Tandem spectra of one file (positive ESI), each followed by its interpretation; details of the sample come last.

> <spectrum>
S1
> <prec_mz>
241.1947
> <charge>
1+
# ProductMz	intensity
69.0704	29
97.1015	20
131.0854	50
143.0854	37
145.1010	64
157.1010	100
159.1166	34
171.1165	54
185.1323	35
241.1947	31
Fragments with one fitting formula: 171.1165 C13H15+, 157.1010 C12H13+, 143.0854 C11H11+, 97.1015 C7H13+, 69.0704 C5H9+. No formula scored well. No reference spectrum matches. RT 6.4 min.

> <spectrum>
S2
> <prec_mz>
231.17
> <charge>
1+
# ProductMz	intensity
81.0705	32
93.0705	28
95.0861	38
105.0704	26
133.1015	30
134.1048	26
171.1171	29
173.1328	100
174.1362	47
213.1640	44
Fragments with one fitting formula: 95.0861 C7H11+. No formula scored well. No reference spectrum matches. RT 6.4 min.

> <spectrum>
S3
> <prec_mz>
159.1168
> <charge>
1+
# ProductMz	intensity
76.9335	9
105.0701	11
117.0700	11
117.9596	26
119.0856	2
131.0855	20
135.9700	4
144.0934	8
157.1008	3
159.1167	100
Fragments with one fitting formula: 157.1008 C12H13+, 119.0856 C9H11+, 117.0700 C9H9+, 105.0701 C8H9+. No formula scored well. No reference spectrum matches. RT 6.5 min.

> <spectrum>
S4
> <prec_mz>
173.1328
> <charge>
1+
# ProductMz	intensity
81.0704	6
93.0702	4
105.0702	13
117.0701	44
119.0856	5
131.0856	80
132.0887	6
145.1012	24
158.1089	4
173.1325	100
Fragments with one fitting formula: 119.0856 C9H11+, 117.0701 C9H9+, 105.0702 C8H9+, 93.0702 C7H9+, 81.0704 C6H9+. No formula scored well. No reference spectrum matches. RT 6.5 min.

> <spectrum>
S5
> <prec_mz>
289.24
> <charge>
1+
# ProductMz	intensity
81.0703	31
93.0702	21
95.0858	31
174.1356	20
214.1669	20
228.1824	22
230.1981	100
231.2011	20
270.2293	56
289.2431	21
Fragments with one fitting formula: 81.0703 C6H9+. No formula scored well. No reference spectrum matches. RT 6.4 min.

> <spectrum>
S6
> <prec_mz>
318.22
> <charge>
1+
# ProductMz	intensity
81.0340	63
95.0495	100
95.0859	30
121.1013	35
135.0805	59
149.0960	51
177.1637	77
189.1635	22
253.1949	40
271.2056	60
Fragments with one fitting formula: 95.0859 C7H11+, 95.0495 C6H7O+, 81.0340 C5H5O+. No formula scored well. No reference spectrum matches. RT 6.5 min.

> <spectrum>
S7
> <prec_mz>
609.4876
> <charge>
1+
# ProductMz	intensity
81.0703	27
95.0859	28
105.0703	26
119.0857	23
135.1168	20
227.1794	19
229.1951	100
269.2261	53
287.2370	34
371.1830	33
Fragments with one fitting formula: 119.0857 C9H11+, 105.0703 C8H9+, 95.0859 C7H11+, 81.0703 C6H9+. No formula scored well. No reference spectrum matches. RT 6.5 min.

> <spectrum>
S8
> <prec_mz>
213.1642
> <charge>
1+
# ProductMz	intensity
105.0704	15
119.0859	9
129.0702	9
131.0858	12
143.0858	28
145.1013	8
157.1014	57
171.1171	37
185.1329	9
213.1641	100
Fragments with one fitting formula: 171.1171 C13H15+, 157.1014 C12H13+, 143.0858 C11H11+, 129.0702 C10H9+, 119.0859 C9H11+, 105.0704 C8H9+. No formula scored well. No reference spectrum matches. RT 6.4 min.

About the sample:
Organism: Euphorbiaceae
Acquired on: Q-Exactive Plus
Preparation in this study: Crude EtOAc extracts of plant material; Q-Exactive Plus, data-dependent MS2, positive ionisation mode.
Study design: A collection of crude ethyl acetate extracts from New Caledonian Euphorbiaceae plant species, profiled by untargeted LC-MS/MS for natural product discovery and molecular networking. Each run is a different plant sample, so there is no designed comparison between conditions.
Material: plant crude extract
Extract: ethyl acetate
Method: Q-Exactive Plus, ddMS2, positive mode
Setting: New Caledonia
Project: New Caledonian Euphorbiaceae part1
